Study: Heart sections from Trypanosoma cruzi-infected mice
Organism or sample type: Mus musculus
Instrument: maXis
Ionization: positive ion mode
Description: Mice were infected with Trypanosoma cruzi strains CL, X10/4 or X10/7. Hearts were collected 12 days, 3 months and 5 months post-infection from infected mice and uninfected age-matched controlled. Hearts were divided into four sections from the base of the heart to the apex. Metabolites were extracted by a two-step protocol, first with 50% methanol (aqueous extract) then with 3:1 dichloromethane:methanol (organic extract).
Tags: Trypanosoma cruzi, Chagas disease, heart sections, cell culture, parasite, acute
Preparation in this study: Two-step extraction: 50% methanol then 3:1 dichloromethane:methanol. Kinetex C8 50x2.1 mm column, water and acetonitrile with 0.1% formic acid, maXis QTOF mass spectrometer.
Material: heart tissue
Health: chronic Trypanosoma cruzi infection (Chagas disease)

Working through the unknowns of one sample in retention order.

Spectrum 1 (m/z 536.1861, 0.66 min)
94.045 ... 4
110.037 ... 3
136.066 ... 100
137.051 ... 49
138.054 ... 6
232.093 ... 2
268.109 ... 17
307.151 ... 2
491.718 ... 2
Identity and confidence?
Tentative formulas, best first: C17H35N3O14P+ 0.11. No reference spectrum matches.

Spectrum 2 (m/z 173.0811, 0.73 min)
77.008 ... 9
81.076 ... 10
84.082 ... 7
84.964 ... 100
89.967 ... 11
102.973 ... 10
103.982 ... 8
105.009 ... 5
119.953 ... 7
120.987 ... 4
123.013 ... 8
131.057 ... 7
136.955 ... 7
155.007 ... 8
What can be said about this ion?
Ion formula probably C8H13O4+. This scan alone may not settle the call. Much of the strong signal is not assigned to this ion.

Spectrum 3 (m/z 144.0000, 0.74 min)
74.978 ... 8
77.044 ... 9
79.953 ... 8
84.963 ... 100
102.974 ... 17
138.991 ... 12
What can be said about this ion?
Reads as inorganic or metal-containing ion.

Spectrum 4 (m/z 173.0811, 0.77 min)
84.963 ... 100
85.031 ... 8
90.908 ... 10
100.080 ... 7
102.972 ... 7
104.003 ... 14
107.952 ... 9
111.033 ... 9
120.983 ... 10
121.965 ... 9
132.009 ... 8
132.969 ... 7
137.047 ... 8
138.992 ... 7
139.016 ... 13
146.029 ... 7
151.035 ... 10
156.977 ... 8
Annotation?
Ion formula probably C8H13O4+. This scan alone may not settle the call. Much of the strong signal is not assigned to this ion.

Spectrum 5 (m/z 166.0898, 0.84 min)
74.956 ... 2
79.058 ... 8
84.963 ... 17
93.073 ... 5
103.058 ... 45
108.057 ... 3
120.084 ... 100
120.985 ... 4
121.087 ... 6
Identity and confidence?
Precursor loses CH2O2 to 120.084. Tentative formulas, best first: C6H16NO2S+ 0.42. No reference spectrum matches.

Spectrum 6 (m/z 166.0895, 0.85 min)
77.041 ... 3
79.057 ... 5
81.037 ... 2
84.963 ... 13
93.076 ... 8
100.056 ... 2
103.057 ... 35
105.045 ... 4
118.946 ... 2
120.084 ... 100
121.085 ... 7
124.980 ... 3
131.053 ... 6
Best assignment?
Precursor loses CH2O2 to 120.084. Tentative formulas, best first: C6H16NO2S+ 0.65. Top candidate: [M+H]+ of C6H15NO2S. Assuming C6H16NO2S+: fragments: 120.084 C5H14NS+, 103.057 C5H11S+. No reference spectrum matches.

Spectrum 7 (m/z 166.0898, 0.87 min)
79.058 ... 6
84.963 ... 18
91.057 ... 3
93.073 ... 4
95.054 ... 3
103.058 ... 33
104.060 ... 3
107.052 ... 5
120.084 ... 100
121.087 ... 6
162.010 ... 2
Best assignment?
Precursor loses CH2O2 to 120.084. Tentative formulas, best first: C6H16NO2S+ 0.65. Top candidate: [M+H]+ of C6H15NO2S. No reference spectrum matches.

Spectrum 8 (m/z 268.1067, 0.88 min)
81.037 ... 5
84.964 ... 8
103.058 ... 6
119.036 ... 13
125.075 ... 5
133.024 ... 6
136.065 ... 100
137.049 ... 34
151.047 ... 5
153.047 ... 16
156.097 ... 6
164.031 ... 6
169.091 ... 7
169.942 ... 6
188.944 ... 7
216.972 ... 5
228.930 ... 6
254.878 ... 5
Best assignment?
Precursor loses C5H8O4 to 136.065. Main product ions: 133.024 C3H5N2O4+, 119.036 C5H3N4+. [M+H]+ of C10H13N5O4; a weak lead is Adenosine, Nc1ncnc2c1ncn2C1OC(CO)C(O)C1O or something close to it. Likely class: Purine nucleosides.
Possible structures for C10H13N5O4 [M+H]+ (probability): Adenosine, Nc1ncnc2c1ncn2C1OC(CO)C(O)C1O, p=36%; none of these, p=64%

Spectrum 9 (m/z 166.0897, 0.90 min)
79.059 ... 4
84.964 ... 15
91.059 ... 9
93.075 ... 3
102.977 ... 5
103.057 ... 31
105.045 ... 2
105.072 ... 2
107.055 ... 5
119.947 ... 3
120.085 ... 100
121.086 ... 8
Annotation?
Precursor loses CH2O2 to 120.085. Tentative formulas, best first: C6H16NO2S+ 0.45. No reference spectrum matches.

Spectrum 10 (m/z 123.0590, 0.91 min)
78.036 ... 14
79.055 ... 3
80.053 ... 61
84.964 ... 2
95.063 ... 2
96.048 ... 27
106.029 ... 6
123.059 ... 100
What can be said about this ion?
Precursor loses HCN to 96.048, HNCO to 80.053, CH3NO to 78.036. Formula: undetermined. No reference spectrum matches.

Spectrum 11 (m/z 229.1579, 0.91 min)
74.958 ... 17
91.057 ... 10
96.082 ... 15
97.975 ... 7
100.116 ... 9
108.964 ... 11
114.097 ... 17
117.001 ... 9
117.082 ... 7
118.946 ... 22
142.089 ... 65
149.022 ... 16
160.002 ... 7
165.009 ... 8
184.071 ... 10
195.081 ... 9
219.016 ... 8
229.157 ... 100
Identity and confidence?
Precursor loses C5H7NO3 to 100.116. Formula: undetermined. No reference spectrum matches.

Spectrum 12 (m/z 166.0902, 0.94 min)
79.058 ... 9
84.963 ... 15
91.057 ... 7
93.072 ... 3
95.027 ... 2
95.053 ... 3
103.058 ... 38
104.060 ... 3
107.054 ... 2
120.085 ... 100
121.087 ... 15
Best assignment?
Precursor loses CH2O2 to 120.085. Tentative formulas, best first: C6H16NO2S+ 0.49. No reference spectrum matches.

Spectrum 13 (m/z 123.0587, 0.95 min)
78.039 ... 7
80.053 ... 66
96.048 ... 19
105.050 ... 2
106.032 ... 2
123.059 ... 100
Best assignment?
Precursor loses HCN to 96.048, HNCO to 80.053. Formula: undetermined. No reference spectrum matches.

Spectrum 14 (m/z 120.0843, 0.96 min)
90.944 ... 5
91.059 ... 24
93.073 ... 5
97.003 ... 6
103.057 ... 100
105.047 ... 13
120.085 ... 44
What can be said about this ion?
Precursor loses NH3 to 103.057. Composition C5H14NS+; not identified further. This scan alone may not settle the call.

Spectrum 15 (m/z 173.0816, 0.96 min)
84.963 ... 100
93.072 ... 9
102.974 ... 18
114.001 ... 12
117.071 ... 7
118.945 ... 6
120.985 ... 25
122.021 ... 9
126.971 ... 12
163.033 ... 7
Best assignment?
Reads as inorganic or metal-containing ion.

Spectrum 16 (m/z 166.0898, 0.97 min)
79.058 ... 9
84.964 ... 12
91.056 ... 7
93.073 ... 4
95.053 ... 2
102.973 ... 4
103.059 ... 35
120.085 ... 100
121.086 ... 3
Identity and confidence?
Precursor loses CH2O2 to 120.085. Tentative formulas, best first: C6H16NO2S+ 0.56. Top candidate: [M+H]+ of C6H15NO2S. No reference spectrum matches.

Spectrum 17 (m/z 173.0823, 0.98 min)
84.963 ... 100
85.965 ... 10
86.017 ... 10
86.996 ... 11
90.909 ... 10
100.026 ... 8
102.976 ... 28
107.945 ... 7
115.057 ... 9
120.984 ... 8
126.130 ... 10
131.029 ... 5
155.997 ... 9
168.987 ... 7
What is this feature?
Reads as inorganic or metal-containing ion.

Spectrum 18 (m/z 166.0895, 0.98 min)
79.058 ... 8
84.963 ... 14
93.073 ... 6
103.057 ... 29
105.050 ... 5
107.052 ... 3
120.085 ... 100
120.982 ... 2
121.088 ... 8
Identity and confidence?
Precursor loses CH2O2 to 120.085. Tentative formulas, best first: C6H16NO2S+ 0.37. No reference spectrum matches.

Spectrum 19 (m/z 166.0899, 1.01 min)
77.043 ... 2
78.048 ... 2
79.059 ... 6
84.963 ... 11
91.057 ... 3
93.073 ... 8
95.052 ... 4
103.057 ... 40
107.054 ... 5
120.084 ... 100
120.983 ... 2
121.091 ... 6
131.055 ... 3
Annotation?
Precursor loses CH2O2 to 120.084. Tentative formulas, best first: C6H16NO2S+ 0.66. Top candidate: [M+H]+ of C6H15NO2S. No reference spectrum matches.

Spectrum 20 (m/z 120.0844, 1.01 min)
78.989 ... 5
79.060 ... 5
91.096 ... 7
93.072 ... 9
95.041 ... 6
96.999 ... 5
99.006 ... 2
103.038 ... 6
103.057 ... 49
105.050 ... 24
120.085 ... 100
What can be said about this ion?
Precursor loses NH3 to 103.057. Composition C5H14NS+; not identified further.

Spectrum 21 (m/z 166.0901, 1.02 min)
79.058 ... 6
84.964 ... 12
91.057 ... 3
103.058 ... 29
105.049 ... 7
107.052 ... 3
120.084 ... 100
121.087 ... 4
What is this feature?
Precursor loses CH2O2 to 120.084. Tentative formulas, best first: C6H16NO2S+ 0.75. Top candidate: [M+H]+ of C6H15NO2S. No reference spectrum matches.

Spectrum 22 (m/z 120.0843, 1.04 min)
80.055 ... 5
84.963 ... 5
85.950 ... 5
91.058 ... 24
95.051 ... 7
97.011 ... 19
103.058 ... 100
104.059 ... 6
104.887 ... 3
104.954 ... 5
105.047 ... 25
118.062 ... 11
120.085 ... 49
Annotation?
Precursor loses NH3 to 103.058. Composition C5H14NS+; not identified further. This scan alone may not settle the call.

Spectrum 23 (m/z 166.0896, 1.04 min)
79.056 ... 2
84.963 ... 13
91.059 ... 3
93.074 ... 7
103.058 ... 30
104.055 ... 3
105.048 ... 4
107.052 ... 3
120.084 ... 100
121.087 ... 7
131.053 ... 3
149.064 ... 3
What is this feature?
Precursor loses CH2O2 to 120.084. Tentative formulas, best first: C6H16NO2S+ 0.43. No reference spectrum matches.

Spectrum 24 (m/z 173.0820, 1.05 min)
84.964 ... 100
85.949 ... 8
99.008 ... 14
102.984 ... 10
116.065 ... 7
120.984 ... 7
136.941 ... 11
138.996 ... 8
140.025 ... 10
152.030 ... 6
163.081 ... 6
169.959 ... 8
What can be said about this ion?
Ion formula probably C8H13O4+. This scan alone may not settle the call. Much of the strong signal is not assigned to this ion.

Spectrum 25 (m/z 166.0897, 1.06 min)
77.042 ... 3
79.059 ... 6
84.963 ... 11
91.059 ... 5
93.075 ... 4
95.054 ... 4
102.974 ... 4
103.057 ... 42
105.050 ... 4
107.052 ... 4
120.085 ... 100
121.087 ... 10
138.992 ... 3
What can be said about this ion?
Precursor loses CH2O2 to 120.085. Tentative formulas, best first: C6H16NO2S+ 0.55. Top candidate: [M+H]+ of C6H15NO2S. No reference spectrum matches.
